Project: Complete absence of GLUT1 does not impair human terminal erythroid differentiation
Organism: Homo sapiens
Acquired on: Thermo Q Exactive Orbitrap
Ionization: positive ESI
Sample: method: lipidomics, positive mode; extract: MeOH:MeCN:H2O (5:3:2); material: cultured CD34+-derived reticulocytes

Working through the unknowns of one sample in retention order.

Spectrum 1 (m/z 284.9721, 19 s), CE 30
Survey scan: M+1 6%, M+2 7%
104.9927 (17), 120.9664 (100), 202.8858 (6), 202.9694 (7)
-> Likely inorganic or metal-containing ion.

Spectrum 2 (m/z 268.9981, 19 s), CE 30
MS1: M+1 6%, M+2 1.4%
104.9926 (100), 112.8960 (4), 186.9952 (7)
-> Probably not a sample metabolite as such: salt cluster ion, C6H9O6Na4+.

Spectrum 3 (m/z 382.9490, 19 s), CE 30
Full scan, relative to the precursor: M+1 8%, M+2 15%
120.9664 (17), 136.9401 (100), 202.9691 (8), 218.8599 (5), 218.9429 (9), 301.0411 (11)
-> Likely inorganic or metal-containing ion.

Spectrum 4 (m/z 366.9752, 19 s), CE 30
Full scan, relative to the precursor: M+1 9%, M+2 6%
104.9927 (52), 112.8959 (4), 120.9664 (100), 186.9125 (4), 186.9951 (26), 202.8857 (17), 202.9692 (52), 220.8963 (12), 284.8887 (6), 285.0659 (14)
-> Probably not a sample metabolite as such: salt cluster ion, C6H12O10PNa4+.

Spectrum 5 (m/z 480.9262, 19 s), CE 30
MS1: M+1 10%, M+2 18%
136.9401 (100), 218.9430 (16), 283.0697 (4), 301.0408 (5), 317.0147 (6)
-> Likely inorganic or metal-containing ion.

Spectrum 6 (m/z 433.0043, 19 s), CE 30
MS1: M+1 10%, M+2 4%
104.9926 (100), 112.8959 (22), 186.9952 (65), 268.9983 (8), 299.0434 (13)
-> Probably not a sample metabolite as such: salt cluster ion, C10H15O10Na6+.

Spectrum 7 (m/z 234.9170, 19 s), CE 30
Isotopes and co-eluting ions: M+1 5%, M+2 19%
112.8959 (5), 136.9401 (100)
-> Likely inorganic or metal-containing ion.

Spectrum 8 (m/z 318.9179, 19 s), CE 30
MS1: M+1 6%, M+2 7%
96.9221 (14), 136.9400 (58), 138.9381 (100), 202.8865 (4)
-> Likely inorganic or metal-containing ion.

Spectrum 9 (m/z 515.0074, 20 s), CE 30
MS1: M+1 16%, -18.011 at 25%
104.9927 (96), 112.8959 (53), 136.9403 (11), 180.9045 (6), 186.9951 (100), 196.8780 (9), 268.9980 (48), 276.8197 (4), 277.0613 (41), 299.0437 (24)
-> Probably not a sample metabolite as such: salt cluster ion, C12H18O12Na7+.

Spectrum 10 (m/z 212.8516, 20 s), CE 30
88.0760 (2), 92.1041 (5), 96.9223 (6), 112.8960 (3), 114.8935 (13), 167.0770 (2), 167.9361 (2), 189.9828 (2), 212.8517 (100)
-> Likely inorganic or metal-containing ion.

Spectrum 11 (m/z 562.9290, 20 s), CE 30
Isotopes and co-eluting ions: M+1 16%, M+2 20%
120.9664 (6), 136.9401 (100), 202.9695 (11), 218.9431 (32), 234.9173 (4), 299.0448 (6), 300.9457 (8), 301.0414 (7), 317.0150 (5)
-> Likely inorganic or metal-containing ion.

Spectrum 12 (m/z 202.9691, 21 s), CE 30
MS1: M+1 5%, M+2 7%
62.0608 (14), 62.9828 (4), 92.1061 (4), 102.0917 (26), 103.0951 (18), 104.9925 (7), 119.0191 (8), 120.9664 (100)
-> Probably not a sample metabolite as such: salt cluster ion, C2H6O6PNa2+.

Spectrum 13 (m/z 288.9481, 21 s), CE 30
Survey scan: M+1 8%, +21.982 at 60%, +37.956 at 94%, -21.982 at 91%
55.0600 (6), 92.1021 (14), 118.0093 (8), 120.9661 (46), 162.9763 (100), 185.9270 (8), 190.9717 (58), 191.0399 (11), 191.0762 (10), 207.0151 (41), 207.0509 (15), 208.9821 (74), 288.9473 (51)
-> Mass differences fit HPO3 to 208.9821, H3PO4 to 190.9717. Formula: undetermined. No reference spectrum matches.

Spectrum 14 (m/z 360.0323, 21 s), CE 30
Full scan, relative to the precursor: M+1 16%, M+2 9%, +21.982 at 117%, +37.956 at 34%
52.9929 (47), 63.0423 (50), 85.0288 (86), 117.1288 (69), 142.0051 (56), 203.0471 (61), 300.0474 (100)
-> Ion formula C11H15KNO10+; adduct and structure open. This ion alone may not settle the call.

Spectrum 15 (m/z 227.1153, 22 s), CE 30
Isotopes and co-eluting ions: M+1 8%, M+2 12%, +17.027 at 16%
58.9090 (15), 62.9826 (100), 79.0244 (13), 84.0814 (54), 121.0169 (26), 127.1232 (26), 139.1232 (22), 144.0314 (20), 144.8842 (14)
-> By mass alone: 139.1232 C8H15N2+, 127.1232 C7H15N2+, 84.0814 C5H10N+. Commonly read as 84.0814 (lysine or pipecolate immonium), though other structures fit. Formula: undetermined. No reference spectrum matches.

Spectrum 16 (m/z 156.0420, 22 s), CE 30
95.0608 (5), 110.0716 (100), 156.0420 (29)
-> Formula: undetermined. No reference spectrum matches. The spectrum may be mixed.
